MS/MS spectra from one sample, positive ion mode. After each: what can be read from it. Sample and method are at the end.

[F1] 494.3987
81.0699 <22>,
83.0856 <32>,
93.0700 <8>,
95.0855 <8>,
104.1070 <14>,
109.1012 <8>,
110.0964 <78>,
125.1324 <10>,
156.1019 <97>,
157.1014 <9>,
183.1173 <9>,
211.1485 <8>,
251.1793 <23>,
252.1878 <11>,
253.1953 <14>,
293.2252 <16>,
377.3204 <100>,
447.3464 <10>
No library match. Formula candidates: C33H52NO2+ 0.85. If C33H52NO2+: assigned ions: 377.3204 C28H41+, 293.2252 C22H29+, 253.1953 C19H25+, 251.1793 C19H23+, 211.1485 C16H19+, 183.1173 C14H15+, 157.1014 C12H13+, 156.1019 C8H14NO2+, 125.1324 C9H17+, 110.0964 C7H12N+, 109.1012 C8H13+, 104.1070 C5H14NO+, 95.0855 C7H11+, 93.0700 C7H9+, 83.0856 C6H11+, 81.0699 C6H9+. tR 807 s.

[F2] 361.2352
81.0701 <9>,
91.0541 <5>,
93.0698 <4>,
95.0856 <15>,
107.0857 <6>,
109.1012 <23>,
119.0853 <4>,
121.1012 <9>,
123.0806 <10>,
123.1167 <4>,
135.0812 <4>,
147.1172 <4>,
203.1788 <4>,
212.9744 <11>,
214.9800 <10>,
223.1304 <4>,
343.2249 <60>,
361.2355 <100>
Likely formula C20H34O4 ([M+Na]+, ion C20H34NaO4+). Another ion of the same compound would help confirm this. Confidence 0.80. tR 811 s.
Assigned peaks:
  81.0701: C6H9+
  91.0541: C7H7+
  93.0698: C7H9+
  95.0856: C7H11+
  107.0857: C8H11+
  109.1012: C8H13+
  119.0853: C9H11+
  121.1012: C9H13+
  123.0806: C8H11O+
  123.1167: C9H15+
  135.0812: C9H11O+
  147.1172: C11H15+
  203.1788: C15H23+
  223.1304: C11H20NaO3+
  343.2249: C20H32NaO3+ loss of H2O
  361.2355: precursor

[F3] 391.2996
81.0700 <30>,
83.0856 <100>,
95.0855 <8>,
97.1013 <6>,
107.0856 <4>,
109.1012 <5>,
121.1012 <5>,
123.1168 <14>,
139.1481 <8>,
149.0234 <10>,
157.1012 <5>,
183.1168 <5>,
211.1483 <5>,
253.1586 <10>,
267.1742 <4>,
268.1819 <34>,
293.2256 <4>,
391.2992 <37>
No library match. Formula candidates: C28H39O+ 0.77. If C28H39O+: peaks explained: 253.1586 C18H21O+, 211.1483 C16H19+, 183.1168 C14H15+, 157.1012 C12H13+, 139.1481 C10H19+, 123.1168 C9H15+, 121.1012 C9H13+, 109.1012 C8H13+, 107.0856 C8H11+, 97.1013 C7H13+, 95.0855 C7H11+, 83.0856 C6H11+, 81.0700 C6H9+. tR 814 s.

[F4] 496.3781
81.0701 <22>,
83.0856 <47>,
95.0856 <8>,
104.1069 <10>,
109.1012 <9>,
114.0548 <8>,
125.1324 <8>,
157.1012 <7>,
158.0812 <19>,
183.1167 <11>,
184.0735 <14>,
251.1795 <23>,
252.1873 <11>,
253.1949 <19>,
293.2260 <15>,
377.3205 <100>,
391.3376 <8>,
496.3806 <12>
Best ion formula, uncertain: C32H50NO3+. Confidence 0.70. tR 817 s.
Assigned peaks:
  81.0701: C6H9+
  83.0856: C6H11+
  95.0856: C7H11+
  104.1069: C5H14NO+
  109.1012: C8H13+
  114.0548: C5H8NO2+
  125.1324: C9H17+
  157.1012: C12H13+
  158.0812: C7H12NO3+
  183.1167: C14H15+
  251.1795: C19H23+
  252.1873: C19H24+•
  253.1949: C19H25+
  293.2260: C22H29+
  377.3205: C28H41+
  391.3376: C29H43+
  496.3806: precursor

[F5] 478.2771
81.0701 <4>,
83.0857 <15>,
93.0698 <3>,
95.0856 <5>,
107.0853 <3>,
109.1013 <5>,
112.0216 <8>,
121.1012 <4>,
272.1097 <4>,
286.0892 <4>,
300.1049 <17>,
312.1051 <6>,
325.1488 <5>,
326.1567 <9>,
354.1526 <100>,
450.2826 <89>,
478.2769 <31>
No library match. No formula scored well. Mass differences fit CO to 450.2826. Small ions: 83.0857 C6H11+. tR 819 s.

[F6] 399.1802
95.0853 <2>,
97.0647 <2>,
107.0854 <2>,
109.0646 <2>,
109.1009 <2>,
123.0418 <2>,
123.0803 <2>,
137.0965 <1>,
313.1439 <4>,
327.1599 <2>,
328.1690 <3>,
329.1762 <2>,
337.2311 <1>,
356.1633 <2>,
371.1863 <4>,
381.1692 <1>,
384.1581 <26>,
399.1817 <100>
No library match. Formula candidates: C23H27O6+ 0.89. If C23H27O6+: assigned ions: 371.1863 C22H27O5+, 329.1762 C20H25O4+, 327.1599 C20H23O4+, 313.1439 C19H21O4+, 123.0803 C8H11O+, 109.1009 C8H13+, 109.0646 C7H9O+, 107.0854 C8H11+, 97.0647 C6H9O+, 95.0853 C7H11+. Mass differences fit CO to 371.1863. tR 834 s.

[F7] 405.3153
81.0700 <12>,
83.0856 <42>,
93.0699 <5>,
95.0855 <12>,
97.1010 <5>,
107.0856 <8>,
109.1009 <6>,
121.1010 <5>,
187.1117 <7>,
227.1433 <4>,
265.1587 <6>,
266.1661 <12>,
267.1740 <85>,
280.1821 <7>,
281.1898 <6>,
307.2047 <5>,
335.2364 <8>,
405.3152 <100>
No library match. Formula candidates: C29H41O+ 0.84. If C29H41O+: fragments: 335.2364 C24H31O+, 307.2047 C22H27O+, 281.1898 C20H25O+, 267.1740 C19H23O+, 265.1587 C19H21O+, 227.1433 C16H19O+, 187.1117 C13H15O+, 121.1010 C9H13+, 109.1009 C8H13+, 107.0856 C8H11+, 97.1010 C7H13+, 95.0855 C7H11+, 93.0699 C7H9+, 83.0856 C6H11+, 81.0700 C6H9+. tR 838 s.

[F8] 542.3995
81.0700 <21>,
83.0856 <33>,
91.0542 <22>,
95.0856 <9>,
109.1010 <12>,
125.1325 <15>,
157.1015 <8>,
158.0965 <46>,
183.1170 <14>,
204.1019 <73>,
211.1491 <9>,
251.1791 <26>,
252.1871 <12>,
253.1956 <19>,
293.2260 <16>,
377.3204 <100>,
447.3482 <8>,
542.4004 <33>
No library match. Formula candidates: C37H52NO2+ 0.66. If C37H52NO2+: peaks explained: 377.3204 C28H41+, 293.2260 C22H29+, 253.1956 C19H25+, 251.1791 C19H23+, 211.1491 C16H19+, 204.1019 C12H14NO2+, 183.1170 C14H15+, 158.0965 C11H12N+, 157.1015 C12H13+, 125.1325 C9H17+, 109.1010 C8H13+, 95.0856 C7H11+, 91.0542 C7H7+, 83.0856 C6H11+, 81.0700 C6H9+. tR 840 s.

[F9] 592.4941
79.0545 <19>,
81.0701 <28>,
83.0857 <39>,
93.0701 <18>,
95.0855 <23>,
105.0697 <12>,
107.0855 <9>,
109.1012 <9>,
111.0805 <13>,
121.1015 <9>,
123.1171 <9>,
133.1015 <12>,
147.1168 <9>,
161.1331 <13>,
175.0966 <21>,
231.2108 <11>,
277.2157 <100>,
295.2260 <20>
Likely formula C36H62O5 ([M+NH4]+, ion C36H66NO5+). Confidence 0.80. tR 865 s.
Assigned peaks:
  79.0545: C6H7+
  81.0701: C6H9+
  83.0857: C6H11+
  93.0701: C7H9+
  95.0855: C7H11+
  105.0697: C8H9+
  107.0855: C8H11+
  109.1012: C8H13+
  111.0805: C7H11O+
  121.1015: C9H13+
  123.1171: C9H15+
  133.1015: C10H13+
  147.1168: C11H15+
  161.1331: C12H17+
  175.0966: C8H15O4+
  231.2108: C17H27+
  277.2157: C18H29O2+
  295.2260: C18H31O3+

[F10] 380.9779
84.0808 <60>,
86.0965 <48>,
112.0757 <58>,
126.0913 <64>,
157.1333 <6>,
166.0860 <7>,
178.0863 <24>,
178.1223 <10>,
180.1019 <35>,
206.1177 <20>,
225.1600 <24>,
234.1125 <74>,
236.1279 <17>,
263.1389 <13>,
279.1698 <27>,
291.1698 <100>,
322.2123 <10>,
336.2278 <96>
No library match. No formula scored well. Small ions: 86.0965 C5H12N+, 84.0808 C5H10N+. Often a marker: 86.0965 (leucine or isoleucine immonium), 84.0808 (lysine or pipecolate immonium); isomers are possible. tR 930 s.

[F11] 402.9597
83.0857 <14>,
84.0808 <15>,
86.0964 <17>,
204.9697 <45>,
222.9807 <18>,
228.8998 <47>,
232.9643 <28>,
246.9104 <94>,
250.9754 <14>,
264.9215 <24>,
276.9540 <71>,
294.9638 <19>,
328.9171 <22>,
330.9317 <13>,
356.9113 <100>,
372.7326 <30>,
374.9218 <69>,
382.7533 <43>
Likely inorganic or metal-containing ion. Confidence 0.65. tR 930 s.

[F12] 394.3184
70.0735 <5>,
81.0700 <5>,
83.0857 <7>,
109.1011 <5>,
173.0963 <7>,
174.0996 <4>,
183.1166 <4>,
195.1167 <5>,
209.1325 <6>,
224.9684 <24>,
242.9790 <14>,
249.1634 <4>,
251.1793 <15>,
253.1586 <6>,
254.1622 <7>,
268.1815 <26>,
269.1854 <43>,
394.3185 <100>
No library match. No formula scored well. Small ions: 109.1011 C8H13+, 83.0857 C6H11+, 81.0700 C6H9+. tR 931 s.

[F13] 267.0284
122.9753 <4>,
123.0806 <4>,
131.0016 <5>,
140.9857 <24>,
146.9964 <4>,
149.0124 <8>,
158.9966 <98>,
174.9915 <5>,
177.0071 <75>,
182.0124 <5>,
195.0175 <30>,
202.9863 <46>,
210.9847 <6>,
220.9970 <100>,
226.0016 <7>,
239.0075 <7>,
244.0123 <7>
Likely metal adduct ion. Confidence 0.76. tR 945 s.

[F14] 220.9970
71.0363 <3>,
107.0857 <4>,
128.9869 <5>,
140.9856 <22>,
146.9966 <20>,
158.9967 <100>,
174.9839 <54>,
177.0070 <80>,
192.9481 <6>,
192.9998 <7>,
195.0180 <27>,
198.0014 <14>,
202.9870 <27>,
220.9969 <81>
Likely metal adduct ion. Confidence 0.51. tR 954 s.

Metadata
Sample origin: Solanum lycopersicum
Instrument: Q Exactive
Time: 2 days post planting
Material: Seedling
Method: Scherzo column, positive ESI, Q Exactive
Extract: methanol-water (1:1)
Data set: Tomato Endophyte Positive Mode
Keywords: Tomato, Endophyte
MassIVE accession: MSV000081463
